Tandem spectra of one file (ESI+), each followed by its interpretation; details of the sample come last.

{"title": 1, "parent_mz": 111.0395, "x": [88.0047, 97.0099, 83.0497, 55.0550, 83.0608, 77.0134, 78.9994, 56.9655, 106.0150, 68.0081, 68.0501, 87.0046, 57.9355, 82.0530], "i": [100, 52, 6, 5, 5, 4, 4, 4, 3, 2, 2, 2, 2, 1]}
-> Not annotated. Observed at 68 s.

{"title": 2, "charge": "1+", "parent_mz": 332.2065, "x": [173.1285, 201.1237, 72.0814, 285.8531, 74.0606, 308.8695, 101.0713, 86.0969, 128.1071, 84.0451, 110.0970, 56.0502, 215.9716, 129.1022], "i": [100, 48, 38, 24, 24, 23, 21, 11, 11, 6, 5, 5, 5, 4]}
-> By mass alone: 110.0970 C7H12N+, 101.0713 C4H9N2O+, 86.0969 C5H12N+, 84.0451 C4H6NO+, 74.0606 C3H8NO+, 72.0814 C4H10N+, 56.0502 C3H6N+. Observed at 157 s.

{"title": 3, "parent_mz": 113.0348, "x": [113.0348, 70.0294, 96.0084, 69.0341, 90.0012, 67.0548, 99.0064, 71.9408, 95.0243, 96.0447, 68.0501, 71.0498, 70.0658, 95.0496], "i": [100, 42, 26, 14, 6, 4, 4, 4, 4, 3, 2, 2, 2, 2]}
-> Likely Uracil, O=c1cc[nH]c(=O)[nH]1 (C4H4N2O2, [M+H]+). Class: Diazines. Observed at 86 s.
Assigned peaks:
113.0348 C4H5N2O2+ (precursor)
96.0084 C4H2NO2+ (NH3 lost)
95.0243 C4H3N2O+ (H2O lost)
70.0294 C3H4NO+ (HNCO lost)
Possible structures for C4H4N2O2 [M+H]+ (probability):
Uracil, O=c1cc[nH]c(=O)[nH]1 (79%)
none of these (21%)

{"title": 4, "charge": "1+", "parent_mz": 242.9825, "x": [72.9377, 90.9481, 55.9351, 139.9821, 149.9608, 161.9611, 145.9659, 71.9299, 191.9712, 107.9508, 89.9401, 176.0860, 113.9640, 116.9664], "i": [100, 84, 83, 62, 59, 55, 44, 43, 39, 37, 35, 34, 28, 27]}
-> Likely inorganic or metal-containing ion. Observed at 93 s.

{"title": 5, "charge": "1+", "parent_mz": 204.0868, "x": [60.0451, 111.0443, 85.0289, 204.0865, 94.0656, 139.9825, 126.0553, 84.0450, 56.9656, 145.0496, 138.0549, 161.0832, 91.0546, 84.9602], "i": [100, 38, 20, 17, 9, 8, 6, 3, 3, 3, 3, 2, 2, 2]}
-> Ion formula probably C8H14NO5+. Observed at 231 s.
Assigned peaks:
204.0865 C8H14NO5+ (precursor)
126.0553 C6H8NO2+ (C2H6O3 lost)
111.0443 C6H7O2+ (C2H7NO3 lost)
94.0656 C6H8N+
85.0289 C4H5O2+
60.0451 C2H6NO+

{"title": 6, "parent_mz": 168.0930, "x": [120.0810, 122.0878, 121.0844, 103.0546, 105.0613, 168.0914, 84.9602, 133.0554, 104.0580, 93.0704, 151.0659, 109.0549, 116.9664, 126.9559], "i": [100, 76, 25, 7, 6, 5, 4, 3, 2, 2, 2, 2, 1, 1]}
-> Mass differences fit CH2O2 to 122.0878. By mass alone: 103.0546 C8H7+. Observed at 41 s.

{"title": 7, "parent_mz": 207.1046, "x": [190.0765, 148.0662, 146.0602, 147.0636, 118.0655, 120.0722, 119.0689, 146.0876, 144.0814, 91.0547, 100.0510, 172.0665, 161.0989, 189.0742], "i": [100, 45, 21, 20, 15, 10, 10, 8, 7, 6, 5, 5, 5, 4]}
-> Ion formula probably C11H13N2O2+. What was isolated is the M+2 isotope of that ion. Observed at 81 s.

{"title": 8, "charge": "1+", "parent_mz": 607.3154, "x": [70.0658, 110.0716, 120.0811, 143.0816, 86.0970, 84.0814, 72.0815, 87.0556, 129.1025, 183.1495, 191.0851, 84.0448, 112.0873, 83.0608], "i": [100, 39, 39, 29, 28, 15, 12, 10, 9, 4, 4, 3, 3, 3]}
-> By mass alone: 143.0816 C6H11N2O2+, 129.1025 C6H13N2O+, 120.0811 C8H10N+, 110.0716 C5H8N3+, 87.0556 C3H7N2O+, 86.0970 C5H12N+, 84.0814 C5H10N+, 72.0815 C4H10N+, 70.0658 C4H8N+. Possible markers: 120.0811 (phenylalanine immonium), 110.0716 (histidine immonium), 86.0970 (leucine or isoleucine immonium). Observed at 259 s.

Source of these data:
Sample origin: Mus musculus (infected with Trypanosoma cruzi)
Instrument: Q Exactive
Latitude and longitude as deposited: 35.19 N, 97.44 W
Method: polar C18, positive mode, Q Exactive
Health: acute Chagas disease
Extract: methanol (100%)
Material: blood plasma
Treatment: benznidazole
Title: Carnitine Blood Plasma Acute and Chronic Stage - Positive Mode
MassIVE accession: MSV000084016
